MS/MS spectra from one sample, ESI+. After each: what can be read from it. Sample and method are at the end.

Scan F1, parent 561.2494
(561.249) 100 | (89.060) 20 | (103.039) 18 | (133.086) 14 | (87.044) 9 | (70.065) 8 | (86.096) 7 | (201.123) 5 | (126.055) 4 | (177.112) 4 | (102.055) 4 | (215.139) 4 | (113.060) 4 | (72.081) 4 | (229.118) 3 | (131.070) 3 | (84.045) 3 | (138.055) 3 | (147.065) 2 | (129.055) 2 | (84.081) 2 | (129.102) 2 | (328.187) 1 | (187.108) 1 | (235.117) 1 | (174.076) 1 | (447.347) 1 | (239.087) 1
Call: Candidate ion formulas, none certain: C21H41N2O15+, score 0.80. If C21H41N2O15+: peaks explained: 239.087 C7H15N2O7+, 235.117 C10H19O6+, 229.118 C10H17N2O4+, 215.139 C10H19N2O3+, 201.123 C9H17N2O3+, 187.108 C8H15N2O3+, 177.112 C8H17O4+, 174.076 C7H12NO4+, 147.065 C6H11O4+, 138.055 C7H8NO2+, 131.070 C6H11O3+, 129.102 C6H13N2O+, 129.055 C6H9O3+, 126.055 C6H8NO2+, 113.060 C6H9O2+, 103.039 C4H7O3+, 102.055 C4H8NO2+, 89.060 C4H9O2+, 87.044 C4H7O2+, 86.096 C5H12N+, 84.081 C5H10N+, 84.045 C4H6NO+, 72.081 C4H10N+, 70.065 C4H8N+. It comes off at 172 s.

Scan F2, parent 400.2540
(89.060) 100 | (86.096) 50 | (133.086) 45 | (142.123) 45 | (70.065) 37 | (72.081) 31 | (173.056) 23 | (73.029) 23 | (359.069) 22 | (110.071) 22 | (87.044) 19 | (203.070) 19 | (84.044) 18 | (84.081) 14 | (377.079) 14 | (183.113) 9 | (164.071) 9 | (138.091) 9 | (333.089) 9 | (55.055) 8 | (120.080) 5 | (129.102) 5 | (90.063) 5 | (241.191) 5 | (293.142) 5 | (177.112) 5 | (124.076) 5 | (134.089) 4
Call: Ion formula C17H38NO9+; adduct and structure open. This scan alone may not settle the call. Estimated probability 0.95. It comes off at 175 s.
Peaks: m/z 55.055 C4H7+; m/z 73.029 C3H5O2+; m/z 87.044 C4H7O2+; m/z 89.060 C4H9O2+; m/z 164.071 C9H10NO2+; m/z 177.112 C8H17O4+; m/z 203.070 C12H11O3+

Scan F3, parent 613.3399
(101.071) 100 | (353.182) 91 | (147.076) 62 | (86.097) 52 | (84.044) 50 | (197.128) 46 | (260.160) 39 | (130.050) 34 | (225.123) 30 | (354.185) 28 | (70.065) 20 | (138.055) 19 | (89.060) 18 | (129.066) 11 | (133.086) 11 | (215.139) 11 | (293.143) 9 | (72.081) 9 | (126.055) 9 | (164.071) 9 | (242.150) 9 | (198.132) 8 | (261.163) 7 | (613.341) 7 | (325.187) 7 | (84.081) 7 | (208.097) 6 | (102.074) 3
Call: Small ions: 147.076 C5H11N2O3+, 138.055 C7H8NO2+, 130.050 C5H8NO3+, 129.066 C5H9N2O2+, 126.055 C6H8NO2+, 101.071 C4H9N2O+, 89.060 C4H9O2+, 86.097 C5H12N+, 84.081 C5H10N+, 84.044 C4H6NO+, 72.081 C4H10N+, 70.065 C4H8N+. Commonly read as 89.060 (polyethylene glycol unit), 86.097 (leucine or isoleucine immonium), 84.044 (glutamate or glutamine fragment), though other structures fit. It comes off at 175 s.

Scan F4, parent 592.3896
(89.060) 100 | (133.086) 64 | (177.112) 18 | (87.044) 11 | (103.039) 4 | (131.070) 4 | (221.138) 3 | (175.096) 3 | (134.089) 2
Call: C26H58NO13+; most likely C26H54O13 as [M+NH4]+. No structure assigned. Estimated probability 0.77. It comes off at 176 s.
Possible structures for C26H54O13 [M+NH4]+ (probability): CCOCCOCCOCCOCCOCCOCCOCCOCCOCCOCCOCCOCCO: 0.43; OCCOCCOCCOCCOCCOCCCCOCCOCCOCCOCCOCCOCCO: 0.05; not listed: 0.52
Peaks: m/z 87.044 C4H7O2+; m/z 89.060 C4H9O2+; m/z 177.112 C8H17O4+

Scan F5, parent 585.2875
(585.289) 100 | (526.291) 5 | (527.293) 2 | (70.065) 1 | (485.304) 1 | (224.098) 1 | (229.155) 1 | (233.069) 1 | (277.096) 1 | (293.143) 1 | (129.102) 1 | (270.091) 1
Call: Small ions: 129.102 C6H13N2O+, 70.065 C4H8N+. Commonly read as 70.065 (proline immonium), though other structures fit. It comes off at 176 s.

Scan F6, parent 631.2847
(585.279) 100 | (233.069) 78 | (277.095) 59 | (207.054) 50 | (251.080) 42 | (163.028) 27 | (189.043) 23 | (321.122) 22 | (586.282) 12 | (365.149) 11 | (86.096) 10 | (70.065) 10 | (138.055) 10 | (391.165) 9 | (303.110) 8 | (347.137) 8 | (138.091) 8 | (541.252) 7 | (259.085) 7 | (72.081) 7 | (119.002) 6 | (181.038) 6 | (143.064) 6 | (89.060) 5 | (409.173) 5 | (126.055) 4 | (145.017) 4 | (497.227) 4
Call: Losses from the precursor: CH2O2 to 585.279. Small ions: 138.091 C8H12NO+, 138.055 C7H8NO2+, 89.060 C4H9O2+, 86.096 C5H12N+, 72.081 C4H10N+, 70.065 C4H8N+. It comes off at 176 s.

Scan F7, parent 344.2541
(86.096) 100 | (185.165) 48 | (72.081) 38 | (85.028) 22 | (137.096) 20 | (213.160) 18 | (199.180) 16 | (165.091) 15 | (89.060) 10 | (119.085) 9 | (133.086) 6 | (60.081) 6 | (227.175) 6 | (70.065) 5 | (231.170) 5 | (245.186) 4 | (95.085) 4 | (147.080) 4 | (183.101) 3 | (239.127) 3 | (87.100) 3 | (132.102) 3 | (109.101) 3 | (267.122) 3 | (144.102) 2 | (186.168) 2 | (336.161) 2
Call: [M+H]+ of C17H33N3O4; a weak lead is Val-Leu-Ile, CCC(C)C(NC(=O)C(CC(C)C)NC(=O)C(N)C(C)C)C(=O)O or something close to it. Estimated probability 0.51. It comes off at 178 s.
Possible structures for C17H33N3O4 [M+H]+ (probability): Val-Ile-Ile, CCC(C)C(NC(=O)C(NC(=O)C(N)C(C)C)C(C)CC)C(=O)O: 0.06; Val-Ile-Leu, CCC(C)C(NC(=O)C(N)C(C)C)C(=O)NC(CC(C)C)C(=O)O: 0.04; Val-Leu-Ile, CCC(C)C(NC(=O)C(CC(C)C)NC(=O)C(N)C(C)C)C(=O)O: 0.03; not listed: 0.87
Peaks: m/z 60.081 C3H10N+; m/z 70.065 C4H8N+; m/z 72.081 C4H10N+; m/z 85.028 C4H5O2+; m/z 86.096 C5H12N+; m/z 95.085 C7H11+; m/z 119.085 C9H11+; m/z 137.096 C9H13O+; m/z 165.091 C10H13O2+; m/z 185.165 C10H21N2O+; m/z 199.180 C11H23N2O+; m/z 213.160 C11H21N2O2+; m/z 227.175 C12H23N2O2+; m/z 231.170 C11H23N2O3+; m/z 245.186 C12H25N2O3+

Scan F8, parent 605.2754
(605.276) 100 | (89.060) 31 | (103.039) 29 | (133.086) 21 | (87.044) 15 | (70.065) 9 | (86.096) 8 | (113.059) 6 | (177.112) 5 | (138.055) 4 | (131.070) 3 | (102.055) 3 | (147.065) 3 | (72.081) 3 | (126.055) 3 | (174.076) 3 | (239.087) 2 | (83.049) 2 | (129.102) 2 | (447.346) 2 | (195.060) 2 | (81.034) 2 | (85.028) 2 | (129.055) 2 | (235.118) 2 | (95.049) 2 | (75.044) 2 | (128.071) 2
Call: Candidate ion formulas, none certain: C23H45N2O16+, score 0.82. If C23H45N2O16+: peaks explained: 239.087 C7H15N2O7+, 235.118 C10H19O6+, 195.060 C5H11N2O6+, 177.112 C8H17O4+, 174.076 C7H12NO4+, 147.065 C6H11O4+, 138.055 C7H8NO2+, 131.070 C6H11O3+, 129.102 C6H13N2O+, 129.055 C6H9O3+, 128.071 C6H10NO2+, 126.055 C6H8NO2+, 113.059 C6H9O2+, 103.039 C4H7O3+, 102.055 C4H8NO2+, 95.049 C6H7O+, 89.060 C4H9O2+, 87.044 C4H7O2+, 86.096 C5H12N+, 85.028 C4H5O2+, 83.049 C5H7O+, 81.034 C5H5O+, 75.044 C3H7O2+, 72.081 C4H10N+, 70.065 C4H8N+. It comes off at 178 s.

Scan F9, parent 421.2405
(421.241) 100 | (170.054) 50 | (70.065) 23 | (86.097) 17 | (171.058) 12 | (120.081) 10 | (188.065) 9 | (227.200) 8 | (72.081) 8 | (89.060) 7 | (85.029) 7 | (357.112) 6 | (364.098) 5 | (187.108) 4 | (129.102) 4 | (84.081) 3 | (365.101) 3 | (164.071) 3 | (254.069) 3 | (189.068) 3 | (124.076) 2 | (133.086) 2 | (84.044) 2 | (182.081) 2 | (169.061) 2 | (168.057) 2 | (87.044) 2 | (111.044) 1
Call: Small ions: 129.102 C6H13N2O+, 120.081 C8H10N+, 89.060 C4H9O2+, 86.097 C5H12N+, 85.029 C4H5O2+, 84.081 C5H10N+, 72.081 C4H10N+, 70.065 C4H8N+. Commonly read as 120.081 (phenylalanine immonium), 86.097 (leucine or isoleucine immonium), 70.065 (proline immonium), though other structures fit. It comes off at 180 s.

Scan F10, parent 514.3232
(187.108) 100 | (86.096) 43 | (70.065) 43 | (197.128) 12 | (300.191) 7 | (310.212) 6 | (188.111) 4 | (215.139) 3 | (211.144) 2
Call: Best ion formula, uncertain: C24H44N5O7+. Estimated probability 0.67. It comes off at 180 s.
Peaks: m/z 70.065 C4H8N+; m/z 86.096 C5H12N+; m/z 187.108 C8H15N2O3+; m/z 197.128 C10H17N2O2+; m/z 300.191 C14H26N3O4+; m/z 310.212 C16H28N3O3+

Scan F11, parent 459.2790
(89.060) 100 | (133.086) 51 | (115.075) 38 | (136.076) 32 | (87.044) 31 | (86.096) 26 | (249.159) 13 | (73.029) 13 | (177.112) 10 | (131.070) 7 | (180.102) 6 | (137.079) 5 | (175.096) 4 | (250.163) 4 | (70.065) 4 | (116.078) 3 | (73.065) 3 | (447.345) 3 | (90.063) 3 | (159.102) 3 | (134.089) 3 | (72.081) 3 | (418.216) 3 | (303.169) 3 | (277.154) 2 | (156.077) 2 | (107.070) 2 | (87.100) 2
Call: Small ions: 136.076 C8H10NO+, 131.070 C6H11O3+, 115.075 C6H11O2+, 89.060 C4H9O2+, 87.044 C4H7O2+, 86.096 C5H12N+, 73.029 C3H5O2+. Commonly read as 136.076 (tyrosine immonium), 89.060 (polyethylene glycol unit), 86.096 (leucine or isoleucine immonium), though other structures fit. It comes off at 182 s.

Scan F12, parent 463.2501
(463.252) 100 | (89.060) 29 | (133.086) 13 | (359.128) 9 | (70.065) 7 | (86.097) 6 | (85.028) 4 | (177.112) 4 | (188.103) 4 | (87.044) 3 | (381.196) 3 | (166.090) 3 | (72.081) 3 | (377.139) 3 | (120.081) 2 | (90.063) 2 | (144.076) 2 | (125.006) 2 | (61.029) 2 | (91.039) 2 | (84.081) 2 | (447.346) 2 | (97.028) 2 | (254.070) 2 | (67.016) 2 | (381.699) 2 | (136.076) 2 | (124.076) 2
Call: Small ions: 144.076 C5H10N3O2+, 136.076 C8H10NO+, 124.076 C7H10NO+, 120.081 C8H10N+, 97.028 C5H5O2+, 91.039 C3H7O3+, 89.060 C4H9O2+, 87.044 C4H7O2+, 86.097 C5H12N+, 85.028 C4H5O2+, 84.081 C5H10N+, 72.081 C4H10N+, 70.065 C4H8N+, 61.029 C2H5O2+. Commonly read as 89.060 (polyethylene glycol unit), 86.097 (leucine or isoleucine immonium), 70.065 (proline immonium), though other structures fit. It comes off at 183 s.

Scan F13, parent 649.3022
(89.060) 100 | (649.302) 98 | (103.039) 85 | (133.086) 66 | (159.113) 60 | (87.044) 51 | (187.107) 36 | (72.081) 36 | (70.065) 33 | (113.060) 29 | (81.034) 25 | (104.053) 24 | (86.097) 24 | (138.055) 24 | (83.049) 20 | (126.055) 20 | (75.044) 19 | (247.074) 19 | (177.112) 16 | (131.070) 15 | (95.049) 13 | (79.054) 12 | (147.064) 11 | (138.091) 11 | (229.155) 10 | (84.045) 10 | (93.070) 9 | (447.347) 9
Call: Small ions: 159.113 C7H15N2O2+, 138.091 C8H12NO+, 138.055 C7H8NO2+, 131.070 C6H11O3+, 126.055 C6H8NO2+, 113.060 C6H9O2+, 103.039 C4H7O3+, 95.049 C6H7O+, 93.070 C7H9+, 89.060 C4H9O2+, 87.044 C4H7O2+, 86.097 C5H12N+, 84.045 C4H6NO+, 83.049 C5H7O+, 81.034 C5H5O+, 79.054 C6H7+, 75.044 C3H7O2+, 72.081 C4H10N+, 70.065 C4H8N+. Commonly read as 89.060 (polyethylene glycol unit), 86.097 (leucine or isoleucine immonium), 70.065 (proline immonium), though other structures fit. It comes off at 184 s.

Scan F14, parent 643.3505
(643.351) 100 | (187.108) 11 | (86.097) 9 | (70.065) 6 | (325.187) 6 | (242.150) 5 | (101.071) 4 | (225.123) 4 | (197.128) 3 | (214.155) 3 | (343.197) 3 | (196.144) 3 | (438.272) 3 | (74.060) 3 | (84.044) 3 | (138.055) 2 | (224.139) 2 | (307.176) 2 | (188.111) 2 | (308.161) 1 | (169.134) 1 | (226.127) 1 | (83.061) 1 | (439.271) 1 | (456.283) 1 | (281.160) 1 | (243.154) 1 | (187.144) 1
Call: Small ions: 169.134 C9H17N2O+, 138.055 C7H8NO2+, 101.071 C4H9N2O+, 86.097 C5H12N+, 84.044 C4H6NO+, 83.061 C4H7N2+, 74.060 C3H8NO+, 70.065 C4H8N+. Commonly read as 86.097 (leucine or isoleucine immonium), 84.044 (glutamate or glutamine fragment), 70.065 (proline immonium), though other structures fit. It comes off at 184 s.

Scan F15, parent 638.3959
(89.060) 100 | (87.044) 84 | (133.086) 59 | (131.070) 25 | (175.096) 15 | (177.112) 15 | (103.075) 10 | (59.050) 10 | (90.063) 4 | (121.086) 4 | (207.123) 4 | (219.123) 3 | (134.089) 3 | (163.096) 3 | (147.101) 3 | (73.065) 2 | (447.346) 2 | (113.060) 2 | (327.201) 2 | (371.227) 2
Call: C27H60NO15+; most likely C27H56O15 as [M+NH4]+. No structure assigned. Estimated probability 0.72. It comes off at 184 s.
Peaks: m/z 59.050 C3H7O+; m/z 87.044 C4H7O2+; m/z 89.060 C4H9O2+; m/z 103.075 C5H11O2+; m/z 131.070 C6H11O3+; m/z 175.096 C8H15O4+; m/z 177.112 C8H17O4+

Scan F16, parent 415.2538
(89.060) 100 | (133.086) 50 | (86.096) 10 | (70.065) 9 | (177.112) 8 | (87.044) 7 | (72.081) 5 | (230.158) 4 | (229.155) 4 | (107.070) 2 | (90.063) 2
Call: Candidate ion formulas, none certain: C19H35N4O6+, score 0.09. Small ions: 89.060 C4H9O2+, 87.044 C4H7O2+, 86.096 C5H12N+, 70.065 C4H8N+. Commonly read as 89.060 (polyethylene glycol unit), though other structures fit. It comes off at 185 s.

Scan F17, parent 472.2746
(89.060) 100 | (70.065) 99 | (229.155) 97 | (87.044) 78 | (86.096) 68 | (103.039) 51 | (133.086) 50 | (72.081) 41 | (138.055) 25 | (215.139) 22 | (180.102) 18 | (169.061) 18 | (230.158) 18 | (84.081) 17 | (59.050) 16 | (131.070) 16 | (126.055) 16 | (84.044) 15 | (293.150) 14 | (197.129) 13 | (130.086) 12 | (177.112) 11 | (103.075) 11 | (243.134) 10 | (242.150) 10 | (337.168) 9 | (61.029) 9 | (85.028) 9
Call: Best ion formula, uncertain: C20H42NO11+. Estimated probability 0.76. It comes off at 186 s.
Peaks: m/z 59.050 C3H7O+; m/z 61.029 C2H5O2+; m/z 85.028 C4H5O2+; m/z 87.044 C4H7O2+; m/z 89.060 C4H9O2+; m/z 103.039 C4H7O3+; m/z 103.075 C5H11O2+; m/z 131.070 C6H11O3+; m/z 177.112 C8H17O4+; m/z 180.102 C10H14NO2+

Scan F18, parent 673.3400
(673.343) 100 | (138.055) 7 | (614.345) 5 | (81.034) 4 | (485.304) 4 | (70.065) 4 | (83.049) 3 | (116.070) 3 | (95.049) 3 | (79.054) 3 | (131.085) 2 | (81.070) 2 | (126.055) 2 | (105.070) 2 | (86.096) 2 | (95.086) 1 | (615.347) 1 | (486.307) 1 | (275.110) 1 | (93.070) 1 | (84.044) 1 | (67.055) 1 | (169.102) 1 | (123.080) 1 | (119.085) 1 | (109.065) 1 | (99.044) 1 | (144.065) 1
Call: Small ions: 169.102 C13H13+, 144.065 C6H10NO3+, 138.055 C7H8NO2+, 131.085 C10H11+, 126.055 C6H8NO2+, 123.080 C8H11O+, 119.085 C9H11+, 116.070 C5H10NO2+, 109.065 C7H9O+, 105.070 C8H9+, 99.044 C5H7O2+, 95.086 C7H11+, 95.049 C6H7O+, 93.070 C7H9+, 86.096 C5H12N+, 84.044 C4H6NO+, 83.049 C5H7O+, 81.070 C6H9+, 81.034 C5H5O+, 79.054 C6H7+, 70.065 C4H8N+, 67.055 C5H7+. Commonly read as 86.096 (leucine or isoleucine immonium), 70.065 (proline immonium), though other structures fit. It comes off at 186 s.

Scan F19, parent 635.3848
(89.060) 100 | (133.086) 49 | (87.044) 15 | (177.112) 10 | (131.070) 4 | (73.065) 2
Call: Likely HO-PEG14-OH, OCCOCCOCCOCCOCCOCCOCCOCCOCCOCCOCCOCCOCCOCCO (C28H58O15, [M+H]+). Estimated probability 0.83. It comes off at 186 s.
Possible structures for C28H58O15 [M+H]+ (probability): HO-PEG14-OH, OCCOCCOCCOCCOCCOCCOCCOCCOCCOCCOCCOCCOCCOCCO: 0.83; not listed: 0.17
Peaks: m/z 87.044 C4H7O2+; m/z 89.060 C4H9O2+ (*CCOCCO); m/z 177.112 C8H17O4+ (*CCOCCOCCOCCO)

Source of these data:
Species: Homo sapiens
Acquired on: Q Exactive
Study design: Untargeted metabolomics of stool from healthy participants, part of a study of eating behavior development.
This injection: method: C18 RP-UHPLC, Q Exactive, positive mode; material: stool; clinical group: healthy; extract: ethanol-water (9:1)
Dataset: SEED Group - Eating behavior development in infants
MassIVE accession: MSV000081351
